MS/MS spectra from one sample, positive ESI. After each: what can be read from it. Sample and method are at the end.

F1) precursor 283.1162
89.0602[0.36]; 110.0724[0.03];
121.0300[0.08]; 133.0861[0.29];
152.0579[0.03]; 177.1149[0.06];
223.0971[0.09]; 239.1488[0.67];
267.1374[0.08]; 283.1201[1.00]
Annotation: Low-mass fragments fit 133.0861 C6H13O3+, 89.0602 C4H9O2+. Formula: undetermined. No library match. Eluted at 0.8 min.

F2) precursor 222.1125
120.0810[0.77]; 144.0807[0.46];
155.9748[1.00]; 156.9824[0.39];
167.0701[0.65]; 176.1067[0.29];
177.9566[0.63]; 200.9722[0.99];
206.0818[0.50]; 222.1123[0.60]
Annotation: Tentative composition C12H16NO3+. This scan alone may not settle the call. Much of the strong signal is not assigned to this ion. Eluted at 0.9 min.

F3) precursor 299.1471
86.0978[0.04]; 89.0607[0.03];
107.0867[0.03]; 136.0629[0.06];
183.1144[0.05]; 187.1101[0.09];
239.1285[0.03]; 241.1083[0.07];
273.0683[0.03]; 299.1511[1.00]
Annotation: Formula: undetermined. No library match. Eluted at 0.9 min.

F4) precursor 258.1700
81.0704[0.07] [C6H9+ loss of C7H15NO4]; 84.0813[0.11] [C5H10N+ loss of C8H14O4];
86.0977[0.04]; 123.1170[0.24] [C9H15+ loss of C4H9NO4];
130.0865[0.06] [C6H12NO2+ loss of C7H12O2]; 140.0682[0.25];
140.1447[0.03]; 141.0721[0.05];
181.0994[0.03]; 258.1697[1.00] [C13H24NO4+ (precursor)]
Annotation: Tentative composition C13H24NO4+. Estimated probability 0.56. Eluted at 0.9 min.

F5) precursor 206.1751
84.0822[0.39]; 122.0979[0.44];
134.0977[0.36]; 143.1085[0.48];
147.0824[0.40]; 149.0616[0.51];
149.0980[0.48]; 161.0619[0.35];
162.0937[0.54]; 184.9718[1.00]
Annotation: Tentative composition C10H24NO3+. This scan alone may not settle the call. Much of the strong signal is not assigned to this ion. Eluted at 0.9 min.

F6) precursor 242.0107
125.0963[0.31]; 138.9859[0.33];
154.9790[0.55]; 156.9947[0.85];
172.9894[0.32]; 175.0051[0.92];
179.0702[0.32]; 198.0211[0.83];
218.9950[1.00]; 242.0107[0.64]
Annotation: Probably not a sample metabolite as such: iron adduct ion, FeC8H12NO4+. Estimated probability 0.91. Eluted at 0.9 min.

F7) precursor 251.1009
107.0860[0.07] [C8H11+ loss of C2H5N2NaO4]; 120.0810[0.35] [C8H10N+ loss of C2H6NNaO4];
121.0398[0.06] [C6H5N2O+ loss of C4H11NaO3]; 125.0963[0.10] [C8H13O+ loss of C2H3N2NaO3];
152.0316[0.07] [C5H7NNaO3+ loss of C5H9NO]; 166.0863[0.57] [C9H12NO2+ loss of CH4NNaO2];
193.0869[0.04]; 207.1129[0.15];
235.1075[0.18]; 251.1007[1.00] [C10H16N2NaO4+ (precursor)]
Annotation: Tentative composition C10H16N2NaO4+. This scan alone may not settle the call. Estimated probability 0.59. Eluted at 0.9 min.
Possible structures for C10H16N2O4 [M+Na]+ (probability): 3-(3,6-dioxo-5-propan-2-ylpiperazin-2-yl)propanoic acid, CC(C)C1NC(=O)C(CCC(=O)O)NC1=O, p=0.20; none of these, p=0.80

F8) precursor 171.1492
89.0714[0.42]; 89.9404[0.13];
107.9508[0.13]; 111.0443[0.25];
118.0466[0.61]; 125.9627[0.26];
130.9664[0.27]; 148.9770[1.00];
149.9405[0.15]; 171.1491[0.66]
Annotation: Tentative composition C9H19N2O+. This scan alone may not settle the call. Much of the strong signal is not assigned to this ion. Eluted at 0.9 min.

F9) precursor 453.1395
123.0442[0.55] [C7H7O2+]; 139.0390[1.00] [C7H7O3+];
140.0444[0.08]; 140.0684[0.11];
147.0459[0.12]; 163.0406[0.03];
165.0546[0.25] [C9H9O3+]; 207.0678[0.05];
291.0861[0.33] [C15H15O6+ loss of C6H10O5]; 292.0884[0.09]
Annotation: [M+H]+ of C21H24O11; a weak lead is Catechin 7-O-glucopyranoside, OCC1OC(Oc2cc(O)c3c(c2)OC(c2ccc(O)c(O)c2)C(O)C3)C(O)C(O)C1O or something close to it. Estimated probability 0.50. Eluted at 0.9 min.
Possible structures for C21H24O11 [M+H]+ (probability): Catechin 7-O-glucopyranoside, OCC1OC(Oc2cc(O)c3c(c2)OC(c2ccc(O)c(O)c2)C(O)C3)C(O)C(O)C1O, p=0.50; Catechin-5-O-glucoside, OCC1OC(Oc2cc(O)cc3c2CC(O)C(c2ccc(O)c(O)c2)O3)C(O)C(O)C1O, p=0.17; Catechin 4'-O-glucopyranoside, OCC1OC(Oc2ccc(C3Oc4cc(O)cc(O)c4CC3O)cc2O)C(O)C(O)C1O, p=0.07; Catechin 3'-glucoside, OCC1OC(Oc2cc(C3Oc4cc(O)cc(O)c4CC3O)ccc2O)C(O)C(O)C1O, p=0.05; none of these, p=0.21

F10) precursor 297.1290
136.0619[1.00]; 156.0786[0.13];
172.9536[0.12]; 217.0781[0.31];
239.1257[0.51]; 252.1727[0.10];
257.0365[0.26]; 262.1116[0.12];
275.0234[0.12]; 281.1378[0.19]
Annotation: Low-mass fragments fit 136.0619 C5H6N5+. Formula: undetermined. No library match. Eluted at 1.0 min.

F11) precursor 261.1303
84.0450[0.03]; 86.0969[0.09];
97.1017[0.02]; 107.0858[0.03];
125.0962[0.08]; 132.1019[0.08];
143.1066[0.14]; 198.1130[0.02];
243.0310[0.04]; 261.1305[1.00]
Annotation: Low-mass fragments fit 132.1019 C6H14NO2+, 125.0962 C8H13O+, 107.0858 C8H11+, 97.1017 C7H13+. Formula: undetermined. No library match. Eluted at 1.0 min.

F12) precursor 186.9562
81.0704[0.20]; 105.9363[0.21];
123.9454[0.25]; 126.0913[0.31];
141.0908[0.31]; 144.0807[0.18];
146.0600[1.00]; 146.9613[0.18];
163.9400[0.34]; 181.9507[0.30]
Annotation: Probably not a sample metabolite as such: iron adduct ion, FeC4H5NO4+. This scan alone may not settle the call. Estimated probability 0.86. Eluted at 1.0 min.

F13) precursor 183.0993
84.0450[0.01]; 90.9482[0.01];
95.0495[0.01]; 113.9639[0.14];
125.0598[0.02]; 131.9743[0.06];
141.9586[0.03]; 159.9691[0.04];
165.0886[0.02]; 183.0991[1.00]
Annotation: Tentative composition C6H11N6O+. This scan alone may not settle the call. Eluted at 1.0 min.

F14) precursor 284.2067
89.0602[0.56] [C4H9O2+ loss of C8H21NO4]; 133.0859[0.52] [C6H13O3+ loss of C6H17NO3];
134.0911[0.05]; 151.0985[0.05];
177.1121[0.11]; 217.0750[0.09];
239.1262[0.05]; 239.1487[1.00] [C10H23O6+ loss of C2H7N];
240.1526[0.15]; 245.0694[0.09]
Annotation: Tentatively 3,6,9,12,15-Pentaoxaheptadecan-1-ol, CCOCCOCCOCCOCCOCCO (C12H26O6, [M+NH4]+). Class: Organooxygen compounds. Estimated probability 0.53. Eluted at 1.0 min.
Possible structures for C12H26O6 [M+NH4]+ (probability): 3,6,9,12,15-Pentaoxaheptadecan-1-ol, CCOCCOCCOCCOCCOCCO, p=0.53; none of these, p=0.47

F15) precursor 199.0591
95.0496[0.29] [C6H7O+ loss of C3H4O4]; 123.0442[0.19] [C7H7O2+ loss of C2H4O3];
128.9508[0.14]; 138.1277[0.10];
140.0468[1.00] [C7H8O3+•]; 141.0522[0.09];
146.9613[0.10]; 155.0702[0.27] [C8H11O3+ loss of CO2];
164.0704[0.07]; 181.0494[0.07] [C9H9O4+ loss of H2O]
Annotation: Ion C9H11O5+, likely [M+H]+ of C9H10O5; structure open. This scan alone may not settle the call. Estimated probability 0.89. Eluted at 1.0 min.

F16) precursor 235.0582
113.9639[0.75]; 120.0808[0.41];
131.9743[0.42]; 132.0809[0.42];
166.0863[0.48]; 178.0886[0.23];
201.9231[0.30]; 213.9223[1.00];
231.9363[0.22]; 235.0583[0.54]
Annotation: Formula: undetermined. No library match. Eluted at 1.0 min.

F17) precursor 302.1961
86.0970[0.35] [C5H12N+]; 102.0917[1.00] [C5H12NO+];
123.0442[0.34] [C7H7O2+ loss of C8H21NO3]; 123.1171[0.28] [C9H15+ loss of C6H13NO5];
137.0599[0.19] [C8H9O2+ loss of C7H19NO3]; 139.0388[0.18] [C7H7O3+ loss of C8H21NO2];
147.0440[0.19] [C9H7O2+ loss of C6H21NO3]; 151.0389[0.83] [C8H7O3+ loss of C7H21NO2];
181.0493[0.10]; 302.1960[0.79] [C15H28NO5+ (precursor)]
Annotation: Tentatively CC1(C)CC(OC(=O)CCC(=O)O)CC(C)(C)N1CCO (C15H27NO5, [M+H]+). This scan alone may not settle the call. Estimated probability 0.66. Eluted at 1.0 min.
Possible structures for C15H27NO5 [M+H]+ (probability): CC1(C)CC(OC(=O)CCC(=O)O)CC(C)(C)N1CCO, p=0.66; none of these, p=0.34

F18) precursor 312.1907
110.0716[0.32] [C5H8N3+]; 136.0772[0.10];
156.0767[0.17] [C6H10N3O2+ loss of C9H16O2]; 183.1017[0.11] [C10H15O3+ loss of C5H11N3O];
215.0392[0.05]; 217.0783[0.06];
266.1864[0.35] [C14H24N3O2+ loss of CH2O2]; 267.0514[0.11];
267.1939[0.06] [C14H25N3O2+•]; 312.1911[1.00] [C15H26N3O4+ (precursor)]
Annotation: Ion C15H26N3O4+, likely [M+H]+ of C15H25N3O4; structure open. Estimated probability 0.76. Eluted at 1.0 min.

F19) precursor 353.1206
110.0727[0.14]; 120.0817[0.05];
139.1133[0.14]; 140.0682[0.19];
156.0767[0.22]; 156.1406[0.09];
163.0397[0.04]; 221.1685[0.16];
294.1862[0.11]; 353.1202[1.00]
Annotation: Low-mass fragments fit 156.0767 C6H10N3O2+, 120.0817 C8H10N+. Formula: undetermined. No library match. Eluted at 1.0 min.

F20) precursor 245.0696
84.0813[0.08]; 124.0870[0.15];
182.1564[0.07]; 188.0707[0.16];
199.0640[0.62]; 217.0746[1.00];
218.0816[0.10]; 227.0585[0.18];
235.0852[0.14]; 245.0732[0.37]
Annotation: Reads as metal adduct ion. Estimated probability 0.85. Eluted at 1.0 min.

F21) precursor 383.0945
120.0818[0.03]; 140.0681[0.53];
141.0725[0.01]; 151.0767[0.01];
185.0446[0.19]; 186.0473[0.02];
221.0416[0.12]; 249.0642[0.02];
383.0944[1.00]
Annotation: Ion formula C15H20NaO10+; adduct and structure open. Eluted at 1.1 min.

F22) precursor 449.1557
84.0456[0.07]; 123.0458[0.16];
130.0500[0.60] [C5H8NO3+]; 140.0696[0.08];
147.0763[1.00] [C5H11N2O3+]; 151.0389[0.31] [C8H7O3+];
188.0706[0.24] [C11H10NO2+]; 205.0990[0.07];
303.0858[0.75] [C16H15O6+ loss of C5H10N2O3]; 304.0942[0.20] [C16H16O6+•]
Annotation: Ion C21H25N2O9+, likely [M+H]+ of C21H24N2O9; structure open. Estimated probability 0.87. Eluted at 1.1 min.
Possible structures for C21H24N2O9 [M+H]+ (probability): NC(=O)CCC(NCc1c(O)cc(O)c2c1OC(c1ccc(O)c(O)c1)C(O)C2)C(=O)O (in silico), p=0.15; none of these, p=0.85

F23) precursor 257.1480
81.0712[0.03]; 89.0611[0.04];
123.1185[0.05]; 140.0682[1.00] [C5H11NNaO2+ loss of C5H11NO2];
141.0719[0.07]; 196.1331[0.26];
197.1364[0.09]; 216.0540[0.05];
234.0669[0.02]
Annotation: Ion formula C10H22N2NaO4+; adduct and structure open. This scan alone may not settle the call. Estimated probability 0.92. Eluted at 1.1 min.

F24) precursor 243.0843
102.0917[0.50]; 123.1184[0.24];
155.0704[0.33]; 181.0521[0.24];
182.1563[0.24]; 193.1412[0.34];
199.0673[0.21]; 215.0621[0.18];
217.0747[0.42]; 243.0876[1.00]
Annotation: Formula: undetermined. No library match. Eluted at 1.1 min.

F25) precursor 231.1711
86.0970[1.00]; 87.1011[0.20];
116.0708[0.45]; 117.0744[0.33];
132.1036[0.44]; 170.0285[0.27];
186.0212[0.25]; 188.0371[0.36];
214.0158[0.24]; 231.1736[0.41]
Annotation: Tentative composition C11H23N2O3+. Eluted at 1.1 min.

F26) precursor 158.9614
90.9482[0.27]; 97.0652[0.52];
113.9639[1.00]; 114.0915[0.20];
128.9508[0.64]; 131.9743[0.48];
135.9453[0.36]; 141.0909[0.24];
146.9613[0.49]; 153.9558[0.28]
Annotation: Reads as inorganic or metal-containing ion. Estimated probability 0.80. Eluted at 1.1 min.

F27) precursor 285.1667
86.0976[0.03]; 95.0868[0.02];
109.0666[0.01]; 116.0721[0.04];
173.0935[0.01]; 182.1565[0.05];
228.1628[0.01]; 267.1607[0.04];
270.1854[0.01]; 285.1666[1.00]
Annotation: Formula: undetermined. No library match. Eluted at 1.1 min.

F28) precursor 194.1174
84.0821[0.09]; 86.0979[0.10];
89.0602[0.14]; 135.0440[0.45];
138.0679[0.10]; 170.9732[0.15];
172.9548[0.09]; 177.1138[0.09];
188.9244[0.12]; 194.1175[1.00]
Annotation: Ion formula C11H16NO2+; adduct and structure open. Eluted at 1.1 min.

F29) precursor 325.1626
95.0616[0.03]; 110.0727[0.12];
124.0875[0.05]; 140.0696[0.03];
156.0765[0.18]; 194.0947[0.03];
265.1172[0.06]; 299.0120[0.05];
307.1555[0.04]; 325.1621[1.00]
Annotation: Tentative composition C15H26NaO6+. This scan alone may not settle the call. Estimated probability 0.73. Eluted at 1.1 min.

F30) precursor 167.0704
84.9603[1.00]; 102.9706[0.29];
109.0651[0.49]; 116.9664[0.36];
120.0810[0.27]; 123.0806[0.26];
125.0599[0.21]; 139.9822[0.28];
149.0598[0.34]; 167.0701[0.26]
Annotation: Losses from the precursor: H2O to 149.0598, C2H2O to 125.0599, CO2 to 123.0806. Low-mass fragments fit 125.0599 C7H9O2+, 123.0806 C8H11O+, 109.0651 C7H9O+. Formula: undetermined. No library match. Eluted at 1.2 min.

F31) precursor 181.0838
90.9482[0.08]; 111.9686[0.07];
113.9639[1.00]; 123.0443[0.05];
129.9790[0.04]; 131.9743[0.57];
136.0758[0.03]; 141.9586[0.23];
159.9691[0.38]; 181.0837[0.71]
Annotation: Reads as inorganic or metal-containing ion. Estimated probability 0.80. Eluted at 1.2 min.

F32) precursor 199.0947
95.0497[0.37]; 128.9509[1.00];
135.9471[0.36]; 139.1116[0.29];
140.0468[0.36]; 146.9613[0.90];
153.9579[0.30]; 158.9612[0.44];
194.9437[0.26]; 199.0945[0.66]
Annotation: Formula: undetermined. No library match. Eluted at 1.2 min.

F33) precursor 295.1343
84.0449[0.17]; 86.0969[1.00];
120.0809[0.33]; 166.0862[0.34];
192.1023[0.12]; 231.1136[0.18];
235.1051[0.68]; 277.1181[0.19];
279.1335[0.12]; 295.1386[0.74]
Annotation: Low-mass fragments fit 86.0969 C5H12N+, 84.0449 C4H6NO+. Formula: undetermined. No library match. Eluted at 1.2 min.

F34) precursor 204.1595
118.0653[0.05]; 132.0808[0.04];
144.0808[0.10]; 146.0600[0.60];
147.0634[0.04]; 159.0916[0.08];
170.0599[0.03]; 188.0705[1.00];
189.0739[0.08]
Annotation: Tentative composition C10H22NO3+. This scan alone may not settle the call. Much of the strong signal is not assigned to this ion. Eluted at 1.2 min.

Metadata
Listed for the study as a whole: Homo sapiens, environmental samples
MS platform: Orbitrap (Q-Exactive)
Preparation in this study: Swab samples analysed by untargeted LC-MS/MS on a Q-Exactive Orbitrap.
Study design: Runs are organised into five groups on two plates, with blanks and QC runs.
Material: swab
MassIVE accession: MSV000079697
